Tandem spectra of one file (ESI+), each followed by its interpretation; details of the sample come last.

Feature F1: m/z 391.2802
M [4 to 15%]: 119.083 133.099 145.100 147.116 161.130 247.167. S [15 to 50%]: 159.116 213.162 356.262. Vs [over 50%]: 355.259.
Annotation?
Precursor loses 2 H2O to 355.259. Tentative formulas, best first: C19H39N2O6+ (score 0.16, explains 77%). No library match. Observed at 313 s.

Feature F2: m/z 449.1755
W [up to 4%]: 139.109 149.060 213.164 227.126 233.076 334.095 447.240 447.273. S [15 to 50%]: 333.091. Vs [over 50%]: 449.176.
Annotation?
Best ion formula, uncertain: C21H30NaO9+. Observed at 303 s.

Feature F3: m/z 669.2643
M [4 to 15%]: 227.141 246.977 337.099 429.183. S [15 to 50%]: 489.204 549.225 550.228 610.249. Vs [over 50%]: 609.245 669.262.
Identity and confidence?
Precursor loses C2H4O2 to 609.245, C6H12O6 to 489.204. No confident formula. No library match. Observed at 323 s.

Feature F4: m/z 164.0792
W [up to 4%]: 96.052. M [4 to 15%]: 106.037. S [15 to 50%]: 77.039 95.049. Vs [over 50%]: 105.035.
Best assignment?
Composition C10H11O2+; not identified further. The selected precursor is its M+1 isotope peak. Observed at 268 s.

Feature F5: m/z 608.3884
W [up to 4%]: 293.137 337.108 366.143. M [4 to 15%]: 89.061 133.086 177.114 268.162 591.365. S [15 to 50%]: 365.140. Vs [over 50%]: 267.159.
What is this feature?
Tentatively HO-PEG13-OH, OCCOCCOCCOCCOCCOCCOCCOCCOCCOCCOCCOCCOCCO (C26H54O14, [M+NH4]+). Observed at 205 s.
Peaks: 89.061: C4H9O2+; 133.086: C6H13O3+; 177.114: C8H17O4+; 267.159: C15H23O4+; 591.365: C26H55O14+ (NH3 lost)
Candidates for C26H54O14 [M+NH4]+, with the chance of each: HO-PEG13-OH, OCCOCCOCCOCCOCCOCCOCCOCCOCCOCCOCCOCCOCCO 0.69; none of these 0.31

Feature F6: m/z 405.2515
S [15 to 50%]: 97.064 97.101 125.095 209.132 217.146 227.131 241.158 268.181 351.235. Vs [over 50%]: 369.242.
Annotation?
Best ion formula, uncertain: C20H37O8+. This scan alone may not settle the call. Observed at 283 s.
Peaks: 97.064: C6H9O+; 97.101: C7H13+; 125.095: C8H13O+; 209.132: C16H17+; 217.146: C11H21O4+; 241.158: C17H21O+

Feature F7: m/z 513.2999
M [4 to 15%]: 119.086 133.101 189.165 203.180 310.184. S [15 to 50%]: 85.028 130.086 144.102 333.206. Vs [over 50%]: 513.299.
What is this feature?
Best ion formula, uncertain: C26H45N2O6S+. Observed at 278 s.
Peaks: 85.028: C4H5O2+; 119.086: C9H11+; 130.086: C6H12NO2+; 133.101: C10H13+; 144.102: C7H14NO2+; 189.165: C14H21+; 203.180: C15H23+; 310.184: C17H28NO2S+; 513.299: C26H45N2O6S+ (precursor)
Candidates for C26H44N2O6S [M+H]+, with the chance of each: CCCCCCCC=CC=CC=CC(CC(=O)OC(CC(=O)[O-])C[N+](C)(C)C)SCC(N)C(=O)O (in silico) 0.15; none of these 0.85

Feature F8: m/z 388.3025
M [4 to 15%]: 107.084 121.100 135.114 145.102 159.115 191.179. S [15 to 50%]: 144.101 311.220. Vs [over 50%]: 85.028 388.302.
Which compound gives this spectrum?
No confident formula. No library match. Observed at 308 s.

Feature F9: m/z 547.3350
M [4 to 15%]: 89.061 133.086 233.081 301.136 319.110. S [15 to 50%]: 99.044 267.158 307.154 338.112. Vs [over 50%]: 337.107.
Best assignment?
Composition C24H51O13+; not identified further. This scan alone may not settle the call. Some main peaks are unassigned, so the spectrum may be mixed. Observed at 201 s.

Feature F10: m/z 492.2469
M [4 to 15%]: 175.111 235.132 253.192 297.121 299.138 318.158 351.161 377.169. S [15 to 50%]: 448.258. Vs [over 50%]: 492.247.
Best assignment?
Best ion formula, uncertain: C22H38NO11+. This scan alone may not settle the call. Observed at 295 s.
Peaks: 175.111: C12H15O+; 235.132: C14H19O3+; 318.158: C14H24NO7+; 448.258: C21H38NO9+ (CO2 lost); 492.247: C22H38NO11+ (precursor)

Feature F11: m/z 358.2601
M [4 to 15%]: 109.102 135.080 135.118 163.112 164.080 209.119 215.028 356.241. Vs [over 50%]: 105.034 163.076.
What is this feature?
Composition C19H36NO5+; not identified further. This scan alone may not settle the call. Observed at 261 s.
Peaks: 105.034: C7H5O+; 109.102: C8H13+; 135.080: C9H11O+; 135.118: C10H15+; 163.076: C10H11O2+; 163.112: C11H15O+

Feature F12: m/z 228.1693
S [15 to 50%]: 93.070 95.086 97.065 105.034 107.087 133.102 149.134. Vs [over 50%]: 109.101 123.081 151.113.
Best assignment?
Ion C13H23O3+, likely [M+H]+ of C13H22O3; structure open. The selected precursor is its M+1 isotope peak. Observed at 201 s.

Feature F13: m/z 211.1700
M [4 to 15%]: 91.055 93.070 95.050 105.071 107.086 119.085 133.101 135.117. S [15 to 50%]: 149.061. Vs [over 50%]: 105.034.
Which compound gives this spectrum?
Composition C13H23O2+; not identified further. Observed at 264 s.

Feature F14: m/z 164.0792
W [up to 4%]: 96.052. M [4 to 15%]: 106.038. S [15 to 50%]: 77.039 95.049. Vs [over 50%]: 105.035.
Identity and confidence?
Composition C10H11O2+; not identified further. The selected precursor is its M+1 isotope peak. Observed at 273 s.

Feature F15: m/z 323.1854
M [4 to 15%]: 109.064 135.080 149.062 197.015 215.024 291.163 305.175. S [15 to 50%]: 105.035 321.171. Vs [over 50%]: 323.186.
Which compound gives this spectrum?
Best ion formula, uncertain: C18H27O5+. Observed at 256 s.
Peaks: 105.035: C7H5O+; 109.064: C7H9O+; 135.080: C9H11O+; 291.163: C17H23O4+ (CH4O lost); 305.175: C18H25O4+ (H2O lost); 323.186: C18H27O5+ (precursor)

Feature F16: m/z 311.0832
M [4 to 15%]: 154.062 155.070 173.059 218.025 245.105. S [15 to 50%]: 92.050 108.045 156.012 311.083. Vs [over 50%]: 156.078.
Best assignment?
Likely Sulfadimethoxine, COc1cc(NS(=O)(=O)c2ccc(N)cc2)nc(OC)n1 (C12H14N4O4S, [M+H]+). Likely class: Benzene and substituted derivatives. Observed at 232 s.
Peaks: 92.050: C6H6N+ from *c1ccc(N)cc1; 108.045: C6H6NO+; 154.062: C6H8N3O2+ from *Nc1cc(OC)nc(OC)n1; 156.012: C6H6NO2S+ from *S(=O)(=O)c1ccc(N)cc1; 156.078: C6H10N3O2+ from *Nc1cc(OC)nc(OC)n1; 218.025: C6H8N3O4S+ from *S(=O)(=O)Nc1cc(OC)nc(OC)n1; 245.105: C12H13N4O2+ (H2O2S lost); 311.083: C12H15N4O4S+ (precursor)
Candidates for C12H14N4O4S [M+H]+, with the chance of each: Sulfadimethoxine, COc1cc(NS(=O)(=O)c2ccc(N)cc2)nc(OC)n1 0.79; sulphamoprine, COc1cc(OC)nc(NS(=O)(=O)c2ccc(N)cc2)n1 0.09; Sulfadoxine, COc1ncnc(NS(=O)(=O)c2ccc(N)cc2)c1OC 0.05; none of these 0.07

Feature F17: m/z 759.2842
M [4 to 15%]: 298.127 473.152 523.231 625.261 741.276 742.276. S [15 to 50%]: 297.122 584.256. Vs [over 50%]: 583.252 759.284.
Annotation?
Ion C39H43N4O12+, likely [M+H]+ of C39H42N4O12; structure open. Observed at 291 s.
Peaks: 741.276: C39H41N4O11+ (H2O lost); 759.284: C39H43N4O12+ (precursor)

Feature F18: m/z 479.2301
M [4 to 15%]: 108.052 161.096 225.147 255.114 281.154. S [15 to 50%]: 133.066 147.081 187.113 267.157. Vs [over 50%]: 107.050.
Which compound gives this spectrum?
Ion C25H35O9+, likely [M+H]+ of C25H34O9; structure open. Observed at 218 s.
Peaks: 107.050: C7H7O+; 133.066: C9H9O+; 147.081: C10H11O+; 161.096: C11H13O+; 187.113: C13H15O+; 281.154: C19H21O2+
Candidates for C25H34O9 [M+H]+, with the chance of each: OCC1OC(OC(CCc2ccc(O)cc2)CC(O)CCc2ccc(O)cc2)C(O)C(O)C1O 0.23; none of these 0.77

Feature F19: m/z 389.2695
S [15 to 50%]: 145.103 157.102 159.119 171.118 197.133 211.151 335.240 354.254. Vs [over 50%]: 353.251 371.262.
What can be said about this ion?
Likely 7-Ketodeoxycholic acid, CC(CCC(=O)O)C1CCC2C3C(=O)CC4CC(O)CCC4(C)C3CC(O)C12C or a close isomer (C24H38O5, [M+H-H2O]+). Observed at 252 s.
Peaks: 145.103: C11H13+; 157.102: C12H13+; 159.119: C12H15+; 171.118: C13H15+; 197.133: C15H17+; 211.151: C16H19+; 335.240: C24H31O+ (3 H2O lost); 353.251: C24H33O2+ (2 H2O lost); 371.262: C24H35O3+ (H2O lost)
Candidates, with the chance of each: 7-Ketodeoxycholic acid, CC(CCC(=O)O)C1CCC2C3C(=O)CC4CC(O)CCC4(C)C3CC(O)C12C as [M+H-H2O]+ 0.34; CC(CCC(=O)O)C1CCC2C3=CCC4CC(O)CCC4(C)C3=CC(O)C21C as [M+H]+ 0.04; none of these 0.62

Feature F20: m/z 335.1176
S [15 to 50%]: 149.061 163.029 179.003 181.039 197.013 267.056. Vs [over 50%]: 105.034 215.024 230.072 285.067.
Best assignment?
Reads as metal adduct ion. Observed at 224 s.

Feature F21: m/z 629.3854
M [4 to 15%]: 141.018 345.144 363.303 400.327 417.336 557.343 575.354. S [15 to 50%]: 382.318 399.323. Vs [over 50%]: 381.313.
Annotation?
Best ion formula, uncertain: C33H57O11+. This scan alone may not settle the call. Some main peaks are unassigned, so the spectrum may be mixed. Observed at 298 s.

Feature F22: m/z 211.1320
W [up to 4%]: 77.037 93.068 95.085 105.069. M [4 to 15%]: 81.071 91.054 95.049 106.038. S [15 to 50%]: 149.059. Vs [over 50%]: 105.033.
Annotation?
Best ion formula, uncertain: C12H19O3+. This scan alone may not settle the call. Observed at 296 s.
Peaks: 81.071: C6H9+; 91.054: C7H7+; 95.049: C6H7O+; 105.033: C7H5O+; 149.059: C9H9O2+ (C3H10O lost)

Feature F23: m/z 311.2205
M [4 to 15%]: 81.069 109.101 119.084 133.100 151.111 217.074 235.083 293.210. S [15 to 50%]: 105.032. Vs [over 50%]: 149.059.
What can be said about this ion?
Ion C18H31O4+, likely [M+H]+ of C18H30O4; structure open. Observed at 297 s.
Peaks: 81.069: C6H9+; 105.032: C7H5O+; 109.101: C8H13+; 149.059: C9H9O2+; 151.111: C10H15O+; 293.210: C18H29O3+ (H2O lost)

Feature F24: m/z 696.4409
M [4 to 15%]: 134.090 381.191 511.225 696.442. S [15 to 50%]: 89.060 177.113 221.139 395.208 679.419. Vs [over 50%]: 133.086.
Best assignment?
Likely HO-PEG15-OH, OCCOCCOCCOCCOCCOCCOCCOCCOCCOCCOCCOCCOCCOCCOCCO or a close isomer (C30H62O16, [M+NH4]+). Likely class: Organooxygen compounds. Observed at 213 s.
Peaks: 89.060: C4H9O2+; 133.086: C6H13O3+; 177.113: C8H17O4+; 221.139: C10H21O5+; 381.191: C20H29O7+; 511.225: C18H39O16+; 679.419: C30H63O16+ (NH3 lost); 696.442: C30H66NO16+ (precursor)
Candidates for C30H62O16 [M+NH4]+, with the chance of each: HO-PEG15-OH, OCCOCCOCCOCCOCCOCCOCCOCCOCCOCCOCCOCCOCCOCCOCCO 0.42; none of these 0.58

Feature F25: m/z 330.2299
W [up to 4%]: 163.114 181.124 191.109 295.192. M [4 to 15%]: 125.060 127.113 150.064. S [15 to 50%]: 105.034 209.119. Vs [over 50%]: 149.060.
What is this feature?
Ion C17H32NO5+, likely [M+NH4]+ of C17H28O5; structure open. This scan alone may not settle the call. Observed at 259 s.
Peaks: 105.034: C7H5O+; 125.060: C7H9O2+; 127.113: C8H15O+; 149.060: C9H9O2+

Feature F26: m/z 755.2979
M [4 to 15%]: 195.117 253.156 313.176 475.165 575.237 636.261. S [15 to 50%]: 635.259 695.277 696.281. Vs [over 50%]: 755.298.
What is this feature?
Precursor loses C2H4O2 to 695.277, C6H12O6 to 575.237. No confident formula. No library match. Observed at 332 s.

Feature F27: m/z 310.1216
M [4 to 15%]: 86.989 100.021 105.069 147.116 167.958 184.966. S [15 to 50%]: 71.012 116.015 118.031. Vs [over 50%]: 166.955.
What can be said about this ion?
Best ion formula, uncertain: C12H25NO4PS+. Observed at 302 s.
Peaks: 86.989: C3H3OS+; 100.021: C4H6NS+; 105.069: C8H9+; 116.015: C4H6NOS+; 118.031: C7H4NO+; 147.116: C11H15+; 166.955: C3H4O4PS+
Candidates for C12H24NO4PS [M+H]+, with the chance of each: CCCCOP(=O)(OCCCC)SC=CC(=O)NC (in silico) 0.13; none of these 0.87

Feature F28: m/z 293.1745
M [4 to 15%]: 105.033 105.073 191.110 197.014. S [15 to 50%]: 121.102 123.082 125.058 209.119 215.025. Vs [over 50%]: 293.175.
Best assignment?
Low-mass fragments fit 123.082 C8H11O+. No confident formula. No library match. Observed at 257 s.

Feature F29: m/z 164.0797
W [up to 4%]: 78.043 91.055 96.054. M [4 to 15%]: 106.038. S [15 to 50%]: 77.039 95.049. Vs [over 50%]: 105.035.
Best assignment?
Composition C10H11O2+; not identified further. The selected precursor is its M+1 isotope peak. Observed at 266 s.

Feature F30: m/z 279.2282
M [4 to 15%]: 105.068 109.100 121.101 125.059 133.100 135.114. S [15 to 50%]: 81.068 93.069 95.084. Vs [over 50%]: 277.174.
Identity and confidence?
Best ion formula, uncertain: C16H32NaO2+. May be an in-source fragment. Observed at 327 s.
Peaks: 93.069: C7H9+

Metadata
Species: Homo sapiens
Acquired on: maXis
Preparation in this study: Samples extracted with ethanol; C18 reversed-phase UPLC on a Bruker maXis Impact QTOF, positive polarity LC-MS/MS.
Method: C18 RP-UPLC maXis Impact positive mode
Material: feces
Clinical group: healthy late preterm infant
